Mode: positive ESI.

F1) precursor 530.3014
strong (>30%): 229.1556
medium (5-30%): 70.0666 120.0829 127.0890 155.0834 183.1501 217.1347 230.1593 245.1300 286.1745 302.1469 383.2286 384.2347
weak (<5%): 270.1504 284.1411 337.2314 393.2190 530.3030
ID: [M+H]+ of C27H39N5O6; a weak lead is CCC(C)C(NC(=O)C1CCCN1C(=O)CNC(=O)C1CCCN1C(=O)C(N)Cc1ccccc1)C(=O)O or something close to it. Class: Polypeptides. RT 2.6 min.
Peak assignments: m/z 70.0666 C4H8N+ | m/z 155.0834 C7H11N2O2+ | m/z 183.1501 C10H19N2O+ | m/z 217.1347 C13H17N2O+ | m/z 229.1556 C11H21N2O3+ | m/z 337.2314 C15H33N2O6+ | m/z 530.3030 precursor
Structure candidates for C27H39N5O6 [M+H]+, most likely first: CCC(C)C(NC(=O)C1CCCN1C(=O)CNC(=O)C1CCCN1C(=O)C(N)Cc1ccccc1)C(=O)O 36% | CC(C)CC(NC(=O)C1CCCN1C(=O)CNC(=O)C1CCCN1C(=O)C(N)Cc1ccccc1)C(=O)O (in silico) 8% | CCC(C)C(NC(=O)C1CCCN1C(=O)C(Cc1ccccc1)NC(=O)C1CCCN1C(=O)CN)C(=O)O 4% | none of these 52%

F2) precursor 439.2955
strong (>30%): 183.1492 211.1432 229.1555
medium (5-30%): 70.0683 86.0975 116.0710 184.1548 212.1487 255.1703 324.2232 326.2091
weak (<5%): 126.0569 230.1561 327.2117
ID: Ion C22H39N4O5+, likely [M+H]+ of C22H38N4O5; structure open. A better scan would help confirm this. RT 2.7 min.
Peak assignments: m/z 86.0975 C5H12N+ | m/z 116.0710 C5H10NO2+ | m/z 183.1492 C10H19N2O+ | m/z 211.1432 C11H19N2O2+ | m/z 229.1555 C11H21N2O3+ | m/z 255.1703 C13H23N2O3+
Structure candidates for C22H38N4O5 [M+H]+, most likely first: CCC(C)C(N)C(=O)N1CCCC1C(=O)NC(CC(C)C)C(=O)N1CCCC1C(=O)O (in silico) 6% | CC(C)CC(N)C(=O)N1CCCC1C(=O)NC(CC(C)C)C(=O)N1CCCC1C(=O)O (in silico) 5% | CCC(C)C(NC(=O)C1CCCN1C(=O)C(N)CC(C)C)C(=O)N1CCCC1C(=O)O (in silico) 3% | none of these 86%

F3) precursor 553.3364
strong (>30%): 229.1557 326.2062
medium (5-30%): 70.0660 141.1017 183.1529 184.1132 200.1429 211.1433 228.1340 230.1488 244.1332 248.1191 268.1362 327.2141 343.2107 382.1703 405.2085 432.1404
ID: Best ion formula, uncertain: C26H45N6O7+. RT 2.6 min.
Peak assignments: m/z 70.0660 C4H8N+ | m/z 141.1017 C7H13N2O+ | m/z 184.1132 C13H14N+ | m/z 200.1429 C14H18N+ | m/z 211.1433 C11H19N2O2+ | m/z 228.1340 C10H18N3O3+ | m/z 229.1557 C11H21N2O3+ | m/z 230.1488 C10H20N3O3+ | m/z 244.1332 C15H18NO2+ | m/z 248.1191 C16H14N3+ | m/z 382.1703 C16H24N5O6+
Structure candidates for C26H44N6O7 [M+H]+, most likely first: CCC(C)C(NC(=O)C(N)CC(N)=O)C(=O)N1CCCC1C(=O)N1CCCC1C(=O)NC(CC(C)C)C(=O)O 8% | CC(C)CC(NC(=O)C1CCCN1C(=O)C1CCCN1C(=O)C(NC(=O)C(N)CCC(N)=O)C(C)C)C(=O)O (in silico) 5% | CCC(C)C(NC(=O)C1CCCN1C(=O)C(NC(=O)C(N)CC(N)=O)C(C)CC)C(=O)N1CCCC1C(=O)O (in silico) 3% | none of these 84%

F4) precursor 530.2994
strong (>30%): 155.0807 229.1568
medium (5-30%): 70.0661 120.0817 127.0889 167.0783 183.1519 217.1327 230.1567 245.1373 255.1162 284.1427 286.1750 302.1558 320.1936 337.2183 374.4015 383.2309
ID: [M+H]+ of C27H39N5O6; a weak lead is CCC(C)C(NC(=O)C1CCCN1C(=O)CNC(=O)C1CCCN1C(=O)C(N)Cc1ccccc1)C(=O)O or something close to it. RT 2.6 min.
Peak assignments: m/z 70.0661 C4H8N+ | m/z 120.0817 C8H10N+ | m/z 155.0807 C7H11N2O2+ | m/z 217.1327 C13H17N2O+ | m/z 255.1162 C20H15+ | m/z 337.2183 C23H29O2+
Structure candidates for C27H39N5O6 [M+H]+, most likely first: CCC(C)C(NC(=O)C1CCCN1C(=O)CNC(=O)C1CCCN1C(=O)C(N)Cc1ccccc1)C(=O)O 36% | CC(C)CC(NC(=O)C1CCCN1C(=O)CNC(=O)C1CCCN1C(=O)C(N)Cc1ccccc1)C(=O)O (in silico) 8% | CCC(C)C(NC(=O)C1CCCN1C(=O)C(Cc1ccccc1)NC(=O)C1CCCN1C(=O)CN)C(=O)O 4% | none of these 52%

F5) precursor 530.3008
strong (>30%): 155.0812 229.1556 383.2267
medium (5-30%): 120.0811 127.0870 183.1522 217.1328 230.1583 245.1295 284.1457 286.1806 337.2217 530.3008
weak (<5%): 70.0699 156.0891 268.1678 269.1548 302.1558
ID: [M+H]+ of C27H39N5O6; a weak lead is CCC(C)C(NC(=O)C1CCCN1C(=O)CNC(=O)C1CCCN1C(=O)C(N)Cc1ccccc1)C(=O)O or something close to it. Class: Polypeptides. RT 2.7 min.
Peak assignments: m/z 120.0811 C8H10N+ | m/z 127.0870 C6H11N2O+ | m/z 155.0812 C7H11N2O2+ | m/z 156.0891 C5H10N5O+ | m/z 217.1328 C13H17N2O+ | m/z 229.1556 C11H21N2O3+ | m/z 269.1548 C18H21O2+ | m/z 284.1457 C21H18N+ | m/z 286.1806 C18H24NO2+ | m/z 337.2217 C17H29N4O3+ | m/z 530.3008 precursor
Structure candidates for C27H39N5O6 [M+H]+, most likely first: CCC(C)C(NC(=O)C1CCCN1C(=O)CNC(=O)C1CCCN1C(=O)C(N)Cc1ccccc1)C(=O)O 36% | CC(C)CC(NC(=O)C1CCCN1C(=O)CNC(=O)C1CCCN1C(=O)C(N)Cc1ccccc1)C(=O)O (in silico) 8% | CCC(C)C(NC(=O)C1CCCN1C(=O)C(Cc1ccccc1)NC(=O)C1CCCN1C(=O)CN)C(=O)O 4% | none of these 52%

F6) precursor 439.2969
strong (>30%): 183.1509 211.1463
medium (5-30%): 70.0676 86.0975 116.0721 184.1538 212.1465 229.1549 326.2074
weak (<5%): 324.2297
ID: Best ion formula, uncertain: C22H39N4O5+. A better scan would help confirm this. RT 2.6 min.
Peak assignments: m/z 86.0975 C5H12N+ | m/z 116.0721 C5H10NO2+ | m/z 183.1509 C10H19N2O+ | m/z 229.1549 C11H21N2O3+ | m/z 324.2297 C17H30N3O3+ | m/z 326.2074 C16H28N3O4+

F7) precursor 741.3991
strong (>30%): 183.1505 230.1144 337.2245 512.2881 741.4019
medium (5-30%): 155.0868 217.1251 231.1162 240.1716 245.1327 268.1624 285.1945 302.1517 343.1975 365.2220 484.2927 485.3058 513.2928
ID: Best ion formula, uncertain: C36H53N8O9+. A better scan would help confirm this. RT 2.6 min.
Peak assignments: m/z 183.1505 C10H19N2O+ | m/z 240.1716 C12H22N3O2+
Structure candidates for C36H52N8O9 [M+H]+, most likely first: CCC(C)C(NC(=O)C1CCCN1C(=O)CNC(=O)C1CCCN1C(=O)C(N)Cc1ccccc1)C(=O)N1CCCC1C(=O)NC(CC(N)=O)C(=O)O 24% | none of these 76%

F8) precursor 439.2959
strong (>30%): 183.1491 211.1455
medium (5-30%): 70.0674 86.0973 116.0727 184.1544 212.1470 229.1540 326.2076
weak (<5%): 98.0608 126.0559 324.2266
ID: Ion C22H39N4O5+, likely [M+H]+ of C22H38N4O5; structure open. Class: Polypeptides. A better scan would help confirm this. RT 2.6 min.
Peak assignments: m/z 86.0973 C5H12N+ | m/z 126.0559 C6H8NO2+ | m/z 183.1491 C10H19N2O+ | m/z 211.1455 C11H19N2O2+ | m/z 229.1540 C11H21N2O3+

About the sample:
Species: Pseudomonas aeruginosa
Instrument: microTOF LC
Extract: ethyl acetate/methanol
Genotype: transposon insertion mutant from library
Strain: PA14
Dataset: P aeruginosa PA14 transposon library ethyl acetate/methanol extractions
